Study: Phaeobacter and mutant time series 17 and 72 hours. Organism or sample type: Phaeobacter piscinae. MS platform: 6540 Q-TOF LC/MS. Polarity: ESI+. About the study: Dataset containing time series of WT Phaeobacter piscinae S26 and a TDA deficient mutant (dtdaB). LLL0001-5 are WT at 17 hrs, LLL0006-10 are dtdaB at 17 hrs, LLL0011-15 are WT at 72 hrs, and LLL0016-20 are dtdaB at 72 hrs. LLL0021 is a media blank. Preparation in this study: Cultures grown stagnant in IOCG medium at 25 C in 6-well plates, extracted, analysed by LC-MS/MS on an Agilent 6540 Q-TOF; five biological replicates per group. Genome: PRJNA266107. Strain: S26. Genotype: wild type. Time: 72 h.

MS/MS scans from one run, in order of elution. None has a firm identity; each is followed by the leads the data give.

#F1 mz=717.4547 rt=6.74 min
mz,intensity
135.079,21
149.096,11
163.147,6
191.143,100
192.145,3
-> [M+NH4]+ of C42H57N3O6, probably Antioxidant TH-1790, Cc1cc(C(C)(C)C)c(O)c(C)c1Cn1c(=O)n(Cc2c(C)cc(C(C)(C)C)c(O)c2C)c(=O)n(Cc2c(C)cc(C(C)(C)C)c(O)c2C)c1=O.
Ranked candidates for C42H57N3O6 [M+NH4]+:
  Antioxidant TH-1790, Cc1cc(C(C)(C)C)c(O)c(C)c1Cn1c(=O)n(Cc2c(C)cc(C(C)(C)C)c(O)c2C)c(=O)n(Cc2c(C)cc(C(C)(C)C)c(O)c2C)c1=O: 82%
  not listed: 18%
Fragment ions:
  m/z 135.079 C9H11O+
  m/z 149.096 C10H13O+
  m/z 163.147 C12H19+
  m/z 191.143 C13H19O+

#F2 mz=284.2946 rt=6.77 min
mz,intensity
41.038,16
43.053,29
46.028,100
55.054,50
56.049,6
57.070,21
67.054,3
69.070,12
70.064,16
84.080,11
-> Tentative composition C18H38NO+. This scan alone may not settle the call.
Ranked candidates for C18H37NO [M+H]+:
  Dodecanamide, N-hexyl-, CCCCCCCCCCCC(=O)NCCCCCC: 26%
  N-hexadecylacetamide, CCCCCCCCCCCCCCCCNC(C)=O: 3%
  not listed: 71%
Fragment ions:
  m/z 41.038 C3H5+
  m/z 43.053 C3H7+
  m/z 46.028 CH4NO+
  m/z 55.054 C4H7+
  m/z 56.049 C3H6N+
  m/z 57.070 C4H9+
  m/z 69.070 C5H9+
  m/z 70.064 C4H8N+
  m/z 84.080 C5H10N+

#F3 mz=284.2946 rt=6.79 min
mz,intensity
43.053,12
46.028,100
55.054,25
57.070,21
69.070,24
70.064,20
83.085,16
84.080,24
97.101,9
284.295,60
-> Tentative composition C18H38NO+. This scan alone may not settle the call.
Ranked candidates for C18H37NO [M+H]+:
  Dodecanamide, N-hexyl-, CCCCCCCCCCCC(=O)NCCCCCC: 30%
  N-hexadecylacetamide, CCCCCCCCCCCCCCCCNC(C)=O: 3%
  not listed: 67%
Fragment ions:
  m/z 43.053 C3H7+
  m/z 46.028 CH4NO+
  m/z 55.054 C4H7+
  m/z 57.070 C4H9+
  m/z 69.070 C5H9+
  m/z 70.064 C4H8N+
  m/z 83.085 C6H11+
  m/z 84.080 C5H10N+
  m/z 97.101 C7H13+
  m/z 284.295 precursor

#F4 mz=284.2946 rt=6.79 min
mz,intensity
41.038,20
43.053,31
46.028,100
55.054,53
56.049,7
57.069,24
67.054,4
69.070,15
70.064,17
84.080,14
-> Tentative composition C18H38NO+. This scan alone may not settle the call.
Ranked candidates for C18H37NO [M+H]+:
  Dodecanamide, N-hexyl-, CCCCCCCCCCCC(=O)NCCCCCC: 30%
  N-hexadecylacetamide, CCCCCCCCCCCCCCCCNC(C)=O: 3%
  not listed: 67%
Fragment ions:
  m/z 41.038 C3H5+
  m/z 43.053 C3H7+
  m/z 46.028 CH4NO+
  m/z 55.054 C4H7+
  m/z 56.049 C3H6N+
  m/z 57.069 C4H9+
  m/z 69.070 C5H9+
  m/z 70.064 C4H8N+
  m/z 84.080 C5H10N+

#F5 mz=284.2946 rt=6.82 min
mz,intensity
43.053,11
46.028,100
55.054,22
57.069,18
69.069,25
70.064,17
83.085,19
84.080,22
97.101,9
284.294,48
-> Tentative composition C18H38NO+. This scan alone may not settle the call.
Ranked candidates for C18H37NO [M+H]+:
  Dodecanamide, N-hexyl-, CCCCCCCCCCCC(=O)NCCCCCC: 30%
  N-hexadecylacetamide, CCCCCCCCCCCCCCCCNC(C)=O: 3%
  not listed: 67%
Fragment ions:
  m/z 43.053 C3H7+
  m/z 46.028 CH4NO+
  m/z 55.054 C4H7+
  m/z 57.069 C4H9+
  m/z 69.069 C5H9+
  m/z 70.064 C4H8N+
  m/z 83.085 C6H11+
  m/z 84.080 C5H10N+
  m/z 97.101 C7H13+
  m/z 284.294 precursor

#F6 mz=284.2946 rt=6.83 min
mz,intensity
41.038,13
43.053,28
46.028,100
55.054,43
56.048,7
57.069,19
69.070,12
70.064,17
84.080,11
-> Ion formula C18H38NO+; adduct and structure open. This scan alone may not settle the call.
Ranked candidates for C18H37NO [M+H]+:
  Dodecanamide, N-hexyl-, CCCCCCCCCCCC(=O)NCCCCCC: 30%
  N-hexadecylacetamide, CCCCCCCCCCCCCCCCNC(C)=O: 3%
  not listed: 67%
Fragment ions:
  m/z 41.038 C3H5+
  m/z 43.053 C3H7+
  m/z 46.028 CH4NO+
  m/z 55.054 C4H7+
  m/z 56.048 C3H6N+
  m/z 57.069 C4H9+
  m/z 69.070 C5H9+
  m/z 70.064 C4H8N+
  m/z 84.080 C5H10N+

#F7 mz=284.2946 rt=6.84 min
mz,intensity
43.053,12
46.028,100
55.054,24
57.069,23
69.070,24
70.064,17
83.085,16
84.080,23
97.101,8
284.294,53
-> Ion formula C18H38NO+; adduct and structure open. This scan alone may not settle the call.
Ranked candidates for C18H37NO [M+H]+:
  Dodecanamide, N-hexyl-, CCCCCCCCCCCC(=O)NCCCCCC: 30%
  N-hexadecylacetamide, CCCCCCCCCCCCCCCCNC(C)=O: 3%
  not listed: 67%
Fragment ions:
  m/z 43.053 C3H7+
  m/z 46.028 CH4NO+
  m/z 55.054 C4H7+
  m/z 57.069 C4H9+
  m/z 69.070 C5H9+
  m/z 70.064 C4H8N+
  m/z 83.085 C6H11+
  m/z 84.080 C5H10N+
  m/z 97.101 C7H13+
  m/z 284.294 precursor

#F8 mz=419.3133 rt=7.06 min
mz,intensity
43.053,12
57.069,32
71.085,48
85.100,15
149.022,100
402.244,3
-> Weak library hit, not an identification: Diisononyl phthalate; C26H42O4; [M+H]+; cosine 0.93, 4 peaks. Formula candidates: C26H43O4+, score 0.79. Top candidate: [M+H]+ of C26H42O4. Under C26H43O4+: assigned ions: 149.022 C8H5O3+, 85.100 C6H13+, 71.085 C5H11+, 57.069 C4H9+, 43.053 C3H7+.

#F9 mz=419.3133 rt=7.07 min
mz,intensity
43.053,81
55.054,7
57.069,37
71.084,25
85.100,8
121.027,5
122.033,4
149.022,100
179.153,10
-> Likely Diisononyl phthalate, CC(C)CCCCCCOC(=O)c1ccccc1C(=O)OCCCCCCC(C)C or a close isomer (C26H42O4, [M+H]+). Likely class: Benzene and substituted derivatives.
Ranked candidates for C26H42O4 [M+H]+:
  Diisononyl phthalate, CC(C)CCCCCCOC(=O)c1ccccc1C(=O)OCCCCCCC(C)C: 70%
  Bis(3,5,5-trimethylhexyl) phthalate, CC(CCOC(=O)c1ccccc1C(=O)OCCC(C)CC(C)(C)C)CC(C)(C)C: 8%
  not listed: 22%
Fragment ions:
  m/z 43.053 C3H7+
  m/z 55.054 C4H7+
  m/z 57.069 C4H9+
  m/z 71.084 C5H11+
  m/z 121.027 C7H5O2+
  m/z 149.022 C8H5O3+

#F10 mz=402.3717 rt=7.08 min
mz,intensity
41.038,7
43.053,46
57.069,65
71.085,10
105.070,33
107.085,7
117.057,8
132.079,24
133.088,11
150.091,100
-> Tentative composition C27H48NO+.
Fragment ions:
  m/z 41.038 C3H5+
  m/z 43.053 C3H7+
  m/z 57.069 C4H9+
  m/z 71.085 C5H11+
  m/z 105.070 C8H9+
  m/z 107.085 C8H11+
  m/z 150.091 C9H12NO+

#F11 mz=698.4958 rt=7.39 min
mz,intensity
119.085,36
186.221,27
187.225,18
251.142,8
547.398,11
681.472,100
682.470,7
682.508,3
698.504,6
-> Tentative composition C42H68NO7+.
Fragment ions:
  m/z 119.085 C9H11+
  m/z 186.221 C12H28N+
  m/z 251.142 C18H19O+
  m/z 547.398 C33H55O6+
  m/z 681.472 C42H65O7+
  m/z 682.470 C41H64NO7+
  m/z 698.504 precursor

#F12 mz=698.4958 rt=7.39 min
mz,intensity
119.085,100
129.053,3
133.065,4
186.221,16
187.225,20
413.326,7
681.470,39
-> Tentative composition C42H68NO7+.
Ranked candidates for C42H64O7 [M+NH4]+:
  CCCCCCCCCCCCCCCCCC(=O)OCC(O)C1OC(c2ccc(C)c(C)c2)OC2COC(c3ccc(C)c(C)c3)OC21: 33%
  not listed: 67%
Fragment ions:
  m/z 119.085 C9H11+
  m/z 186.221 C12H28N+
  m/z 413.326 C24H45O5+
  m/z 681.470 C42H65O7+

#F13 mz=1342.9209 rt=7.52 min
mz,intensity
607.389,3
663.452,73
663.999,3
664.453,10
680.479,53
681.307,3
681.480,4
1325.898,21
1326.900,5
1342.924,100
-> Ion formula C84H130NO8P2+; adduct and structure open. This ion alone may not settle the call. Much of the strong signal is not assigned to this ion.

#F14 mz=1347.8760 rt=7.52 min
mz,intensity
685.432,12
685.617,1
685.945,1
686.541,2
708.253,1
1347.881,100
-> Ion formula C84H126NaO8P2+; adduct and structure open. This ion alone may not settle the call.

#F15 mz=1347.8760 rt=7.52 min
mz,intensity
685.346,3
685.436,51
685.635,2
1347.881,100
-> Ion formula C84H126NaO8P2+; adduct and structure open. This ion alone may not settle the call.

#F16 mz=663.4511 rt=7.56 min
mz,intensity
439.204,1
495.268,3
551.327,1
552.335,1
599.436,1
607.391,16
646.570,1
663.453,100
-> [M+H]+ of C42H63O4P, probably Tris(2,4-di-tert-butylphenyl)phosphate, CC(C)(C)c1ccc(OP(=O)(Oc2ccc(C(C)(C)C)cc2C(C)(C)C)Oc2ccc(C(C)(C)C)cc2C(C)(C)C)c(C(C)(C)C)c1. Likely class: Organic phosphoric acids and derivatives.
Ranked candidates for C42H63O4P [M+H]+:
  Tris(2,4-di-tert-butylphenyl)phosphate, CC(C)(C)c1ccc(OP(=O)(Oc2ccc(C(C)(C)C)cc2C(C)(C)C)Oc2ccc(C(C)(C)C)cc2C(C)(C)C)c(C(C)(C)C)c1: 75%
  not listed: 25%
Fragment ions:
  m/z 439.204 C26H32O4P+
  m/z 495.268 C30H40O4P+
  m/z 551.327 C34H48O4P+
  m/z 607.391 C38H56O4P+
  m/z 663.453 precursor

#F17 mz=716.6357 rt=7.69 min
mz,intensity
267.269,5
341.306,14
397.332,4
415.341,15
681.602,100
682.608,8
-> [M+NH4]+ of C42H82O7; a weak lead is CCCCCCCCCCCCCCCCCC(=O)OCC(O)COCC(CO)OC(=O)CCCCCCCCCCCCCCCCC or something close to it. Likely class: Glycerolipids.
Ranked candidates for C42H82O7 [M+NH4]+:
  CCCCCCCCCCCCCCCCCC(=O)OCC(O)COCC(O)COC(=O)CCCCCCCCCCCCCCCCC: 12%
  CCCCCCCCCCCCCCCCCC(=O)OCC(COCC(O)CO)OC(=O)CCCCCCCCCCCCCCCCC: 7%
  CCCCCCCCCCCCCCCCCC(=O)OC(CO)COCC(CO)OC(=O)CCCCCCCCCCCCCCCCC: 6%
  CCCCCCCCCCCCCCCCCC(=O)OCC(O)COCC(CO)OC(=O)CCCCCCCCCCCCCCCCC: 4%
  CCCCCCCCCCCCCCCCCC(=O)OCC(COC(=O)CCCCCCCCCCCCCCCCC)OCC(O)CO (in silico): 3%
  not listed: 68%
Fragment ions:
  m/z 267.269 C18H35O+
  m/z 341.306 C21H41O3+
  m/z 415.341 C24H47O5+
  m/z 681.602 C42H81O6+

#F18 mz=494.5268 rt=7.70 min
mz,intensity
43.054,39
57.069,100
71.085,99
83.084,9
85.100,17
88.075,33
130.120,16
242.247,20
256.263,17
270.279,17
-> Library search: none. Formula candidates: C33H68NO+, score 0.83. Top candidate: [M+H]+ of C33H67NO. Under C33H68NO+: main product ions: 270.279 C17H36NO+, 256.263 C16H34NO+, 242.247 C15H32NO+, 88.075 C4H10NO+, 71.085 C5H11+, 57.069 C4H9+, 43.054 C3H7+.

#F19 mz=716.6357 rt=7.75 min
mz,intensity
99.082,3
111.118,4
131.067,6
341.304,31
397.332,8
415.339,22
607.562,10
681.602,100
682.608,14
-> [M+NH4]+ of C42H82O7; a weak lead is CCCCCCCCCCCCCCCCCC(=O)OCC(O)COCC(CO)OC(=O)CCCCCCCCCCCCCCCCC or something close to it. Likely class: Glycerolipids.
Ranked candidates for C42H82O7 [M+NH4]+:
  CCCCCCCCCCCCCCCCCC(=O)OCC(O)COCC(O)COC(=O)CCCCCCCCCCCCCCCCC: 12%
  CCCCCCCCCCCCCCCCCC(=O)OCC(COCC(O)CO)OC(=O)CCCCCCCCCCCCCCCCC: 7%
  CCCCCCCCCCCCCCCCCC(=O)OC(CO)COCC(CO)OC(=O)CCCCCCCCCCCCCCCCC: 6%
  CCCCCCCCCCCCCCCCCC(=O)OCC(O)COCC(CO)OC(=O)CCCCCCCCCCCCCCCCC: 4%
  CCCCCCCCCCCCCCCCCC(=O)OCC(COC(=O)CCCCCCCCCCCCCCCCC)OCC(O)CO (in silico): 3%
  not listed: 68%
Fragment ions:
  m/z 111.118 C8H15+
  m/z 341.304 C21H41O3+
  m/z 415.339 C24H47O5+
  m/z 607.562 C39H75O4+
  m/z 681.602 C42H81O6+

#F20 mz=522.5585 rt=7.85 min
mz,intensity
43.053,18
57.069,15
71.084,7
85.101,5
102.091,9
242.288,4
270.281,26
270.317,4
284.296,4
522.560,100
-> Tentative composition C35H72NO+.
Fragment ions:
  m/z 43.053 C3H7+
  m/z 57.069 C4H9+
  m/z 85.101 C6H13+
  m/z 102.091 C5H12NO+
  m/z 522.560 precursor

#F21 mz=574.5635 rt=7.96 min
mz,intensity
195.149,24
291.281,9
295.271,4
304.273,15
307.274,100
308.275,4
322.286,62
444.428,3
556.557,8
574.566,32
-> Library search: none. Formula candidates: C37H72N3O+, score 0.18.

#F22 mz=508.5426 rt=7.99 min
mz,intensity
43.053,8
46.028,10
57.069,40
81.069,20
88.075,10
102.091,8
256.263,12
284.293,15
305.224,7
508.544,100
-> Ion C34H70NO+, likely [M+H]+ of C34H69NO; structure open.
Ranked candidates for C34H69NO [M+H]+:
  N-hexadecyloctadecanamide, CCCCCCCCCCCCCCCCCC(=O)NCCCCCCCCCCCCCCCC: 34%
  N-octadecylhexadecanamide, CCCCCCCCCCCCCCCCCCNC(=O)CCCCCCCCCCCCCCC: 13%
  not listed: 53%
Fragment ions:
  m/z 43.053 C3H7+
  m/z 46.028 CH4NO+
  m/z 57.069 C4H9+
  m/z 81.069 C6H9+
  m/z 88.075 C4H10NO+
  m/z 102.091 C5H12NO+
  m/z 256.263 C16H34NO+
  m/z 284.293 C18H38NO+
  m/z 508.544 precursor

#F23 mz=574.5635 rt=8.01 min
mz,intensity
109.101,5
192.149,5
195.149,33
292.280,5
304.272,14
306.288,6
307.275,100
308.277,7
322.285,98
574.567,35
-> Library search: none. Formula candidates: C37H72N3O+, score 0.16. Fragments with one fitting formula: 109.101 C8H13+.

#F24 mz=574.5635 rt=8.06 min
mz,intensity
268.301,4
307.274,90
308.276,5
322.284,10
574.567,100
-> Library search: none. Formula candidates: C37H72N3O+, score 0.08.

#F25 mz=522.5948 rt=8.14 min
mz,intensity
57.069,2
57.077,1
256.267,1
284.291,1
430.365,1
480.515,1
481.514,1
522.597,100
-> Ion formula C36H76N+; adduct and structure open.

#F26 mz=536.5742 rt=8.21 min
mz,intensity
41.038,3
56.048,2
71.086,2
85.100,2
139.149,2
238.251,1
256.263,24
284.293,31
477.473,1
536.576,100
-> Tentative composition C36H74NO+.
Ranked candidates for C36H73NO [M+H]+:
  CCCCCCCCCCCCCCCCCCCCNC(=O)CCCCCCCCCCCCCCC (in silico): 12%
  N-octadecyloctadecanamide, CCCCCCCCCCCCCCCCCCNC(=O)CCCCCCCCCCCCCCCCC: 10%
  not listed: 78%
Fragment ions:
  m/z 41.038 C3H5+
  m/z 56.048 C3H6N+
  m/z 71.086 C5H11+
  m/z 85.100 C6H13+
  m/z 238.251 C16H32N+
  m/z 256.263 C16H34NO+
  m/z 284.293 C18H38NO+
  m/z 536.576 precursor

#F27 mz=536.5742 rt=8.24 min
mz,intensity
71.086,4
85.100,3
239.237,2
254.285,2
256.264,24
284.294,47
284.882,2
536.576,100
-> Tentative composition C36H74NO+.
Ranked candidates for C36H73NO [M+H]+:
  CCCCCCCCCCCCCCCCCCCCNC(=O)CCCCCCCCCCCCCCC (in silico): 12%
  N-octadecyloctadecanamide, CCCCCCCCCCCCCCCCCCNC(=O)CCCCCCCCCCCCCCCCC: 10%
  not listed: 78%
Fragment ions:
  m/z 71.086 C5H11+
  m/z 85.100 C6H13+
  m/z 239.237 C16H31O+
  m/z 254.285 C17H36N+
  m/z 256.264 C16H34NO+
  m/z 284.294 C18H38NO+
  m/z 536.576 precursor

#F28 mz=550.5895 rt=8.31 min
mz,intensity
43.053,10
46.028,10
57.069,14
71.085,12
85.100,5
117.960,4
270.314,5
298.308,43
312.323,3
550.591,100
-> Tentative composition C37H76NO+. This scan alone may not settle the call.

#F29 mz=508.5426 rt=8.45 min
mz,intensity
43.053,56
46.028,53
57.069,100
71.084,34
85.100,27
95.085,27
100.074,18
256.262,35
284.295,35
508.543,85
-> Ion C34H70NO+, likely [M+H]+ of C34H69NO; structure open.
Fragment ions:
  m/z 43.053 C3H7+
  m/z 46.028 CH4NO+
  m/z 57.069 C4H9+
  m/z 95.085 C7H11+
  m/z 100.074 C5H10NO+
  m/z 256.262 C16H34NO+
  m/z 284.295 C18H38NO+
  m/z 508.543 precursor

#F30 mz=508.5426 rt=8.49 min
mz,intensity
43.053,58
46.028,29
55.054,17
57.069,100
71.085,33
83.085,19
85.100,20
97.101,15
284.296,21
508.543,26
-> Ion C34H70NO+, likely [M+H]+ of C34H69NO; structure open.
Fragment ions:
  m/z 43.053 C3H7+
  m/z 46.028 CH4NO+
  m/z 55.054 C4H7+
  m/z 57.069 C4H9+
  m/z 71.085 C5H11+
  m/z 83.085 C6H11+
  m/z 85.100 C6H13+
  m/z 97.101 C7H13+
  m/z 284.296 C18H38NO+
  m/z 508.543 precursor

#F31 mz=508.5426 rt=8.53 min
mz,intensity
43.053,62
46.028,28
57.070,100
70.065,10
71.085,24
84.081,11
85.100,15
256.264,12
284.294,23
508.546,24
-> Ion C34H70NO+, likely [M+H]+ of C34H69NO; structure open.
Fragment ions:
  m/z 43.053 C3H7+
  m/z 46.028 CH4NO+
  m/z 57.070 C4H9+
  m/z 70.065 C4H8N+
  m/z 71.085 C5H11+
  m/z 84.081 C5H10N+
  m/z 85.100 C6H13+
  m/z 256.264 C16H34NO+
  m/z 284.294 C18H38NO+
  m/z 508.546 precursor

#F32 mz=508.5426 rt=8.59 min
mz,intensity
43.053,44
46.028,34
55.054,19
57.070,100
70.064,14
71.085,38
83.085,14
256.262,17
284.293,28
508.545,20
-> Ion C34H70NO+, likely [M+H]+ of C34H69NO; structure open.
Fragment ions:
  m/z 43.053 C3H7+
  m/z 46.028 CH4NO+
  m/z 55.054 C4H7+
  m/z 57.070 C4H9+
  m/z 70.064 C4H8N+
  m/z 71.085 C5H11+
  m/z 83.085 C6H11+
  m/z 256.262 C16H34NO+
  m/z 284.293 C18H38NO+
  m/z 508.545 precursor

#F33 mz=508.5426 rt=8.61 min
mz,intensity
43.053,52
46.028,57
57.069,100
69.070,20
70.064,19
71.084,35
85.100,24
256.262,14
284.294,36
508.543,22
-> Ion C34H70NO+, likely [M+H]+ of C34H69NO; structure open.
Fragment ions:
  m/z 43.053 C3H7+
  m/z 46.028 CH4NO+
  m/z 57.069 C4H9+
  m/z 69.070 C5H9+
  m/z 70.064 C4H8N+
  m/z 71.084 C5H11+
  m/z 85.100 C6H13+
  m/z 256.262 C16H34NO+
  m/z 284.294 C18H38NO+
  m/z 508.543 precursor

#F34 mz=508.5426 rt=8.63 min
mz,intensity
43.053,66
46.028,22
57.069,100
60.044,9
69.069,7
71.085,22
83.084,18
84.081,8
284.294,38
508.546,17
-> Ion C34H70NO+, likely [M+H]+ of C34H69NO; structure open.
Fragment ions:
  m/z 43.053 C3H7+
  m/z 46.028 CH4NO+
  m/z 57.069 C4H9+
  m/z 60.044 C2H6NO+
  m/z 69.069 C5H9+
  m/z 71.085 C5H11+
  m/z 83.084 C6H11+
  m/z 84.081 C5H10N+
  m/z 284.294 C18H38NO+
  m/z 508.546 precursor
